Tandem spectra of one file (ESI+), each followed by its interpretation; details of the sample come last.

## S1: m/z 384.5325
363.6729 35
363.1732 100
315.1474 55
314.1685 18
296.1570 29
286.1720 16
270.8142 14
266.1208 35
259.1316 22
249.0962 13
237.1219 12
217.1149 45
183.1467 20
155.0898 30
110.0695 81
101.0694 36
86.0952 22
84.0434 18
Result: Fragments with one fitting formula: 101.0694 C4H9N2O+, 86.0952 C5H12N+. Commonly read as 86.0952 (leucine or isoleucine immonium), though other structures fit. Formula: undetermined. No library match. RT 1.8 min.

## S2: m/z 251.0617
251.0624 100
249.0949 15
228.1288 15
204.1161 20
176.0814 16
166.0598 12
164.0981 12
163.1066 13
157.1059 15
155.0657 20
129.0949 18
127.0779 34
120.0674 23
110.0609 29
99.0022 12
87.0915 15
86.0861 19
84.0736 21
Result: Formula: undetermined. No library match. RT 1.9 min.

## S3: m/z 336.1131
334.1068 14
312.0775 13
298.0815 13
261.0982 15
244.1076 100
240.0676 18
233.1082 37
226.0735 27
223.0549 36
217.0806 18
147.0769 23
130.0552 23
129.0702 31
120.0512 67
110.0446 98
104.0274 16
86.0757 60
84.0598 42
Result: Fragments with one fitting formula: 129.0702 C10H9+. Formula: undetermined. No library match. RT 2.2 min.

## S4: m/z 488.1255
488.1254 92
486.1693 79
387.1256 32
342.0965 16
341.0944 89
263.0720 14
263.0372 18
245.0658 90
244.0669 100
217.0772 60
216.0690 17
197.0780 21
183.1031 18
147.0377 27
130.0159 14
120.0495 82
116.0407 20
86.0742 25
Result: Formula candidates: C24H21F3N3O3S+ 0.40. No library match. RT 2.2 min.

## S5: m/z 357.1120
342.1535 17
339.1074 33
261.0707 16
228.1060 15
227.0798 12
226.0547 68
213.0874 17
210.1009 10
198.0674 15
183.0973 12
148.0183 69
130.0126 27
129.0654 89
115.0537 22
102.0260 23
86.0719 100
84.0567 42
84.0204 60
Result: Formula candidates: C15H21N2O6S+ 0.18. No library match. RT 2.3 min.

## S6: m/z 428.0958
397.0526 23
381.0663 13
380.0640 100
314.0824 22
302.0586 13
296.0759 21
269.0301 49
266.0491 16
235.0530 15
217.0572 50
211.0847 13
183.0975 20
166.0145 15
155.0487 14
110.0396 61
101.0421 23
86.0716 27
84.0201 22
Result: Losses from the precursor: CH5N to 397.0526. Formula candidates: C17H22N3O6S2+ 0.10. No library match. RT 2.3 min.

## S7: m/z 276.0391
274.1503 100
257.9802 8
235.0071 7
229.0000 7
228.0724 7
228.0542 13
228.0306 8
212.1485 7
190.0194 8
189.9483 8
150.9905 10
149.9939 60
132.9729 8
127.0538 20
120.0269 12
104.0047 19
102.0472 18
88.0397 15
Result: Fragments with one fitting formula: 88.0397 C3H6NO2+. Formula: undetermined. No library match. RT 3.5 min.

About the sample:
Source given for the study: Escherichia coli
Instrument: maXis 4G
Study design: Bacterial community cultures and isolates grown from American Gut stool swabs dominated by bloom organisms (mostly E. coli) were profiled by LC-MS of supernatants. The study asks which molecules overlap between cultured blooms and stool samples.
Material: culture supernatant
Medium: tryptic soy broth
Extract: solid-phase extraction, methanol eluate
Project: AMG Bloom Attack
